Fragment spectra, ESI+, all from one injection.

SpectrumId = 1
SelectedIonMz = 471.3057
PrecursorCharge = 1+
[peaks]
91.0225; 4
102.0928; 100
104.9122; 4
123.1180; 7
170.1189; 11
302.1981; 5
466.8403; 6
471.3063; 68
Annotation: Best ion formula, uncertain: C24H43N2O7+. A better scan would help confirm this. Much of the strong signal is not assigned to this ion. It comes off at 102 s.

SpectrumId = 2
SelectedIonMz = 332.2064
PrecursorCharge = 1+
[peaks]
81.0708; 5 C6H9+
105.0347; 5 C7H5O+
123.1180; 10 C9H15+
129.8539; 5
149.0597; 100 C9H9O2+
179.8419; 5
258.2276; 5
291.7649; 5
332.2072; 84 C16H30NO6+ (precursor)
Annotation: Best ion formula, uncertain: C16H30NO6+. A better scan would help confirm this. It comes off at 102 s.

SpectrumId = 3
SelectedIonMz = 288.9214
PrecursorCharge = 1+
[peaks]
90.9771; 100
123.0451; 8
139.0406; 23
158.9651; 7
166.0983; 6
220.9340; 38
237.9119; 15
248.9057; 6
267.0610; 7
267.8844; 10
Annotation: Reads as inorganic or metal-containing ion. It comes off at 103 s.

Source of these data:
Listed for the study as a whole: Homo sapiens, environmental samples
Mass spectrometer: Orbitrap (Q-Exactive)
Study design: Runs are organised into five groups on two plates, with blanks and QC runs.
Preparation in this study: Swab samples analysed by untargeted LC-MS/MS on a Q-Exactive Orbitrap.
Run details: material: swab
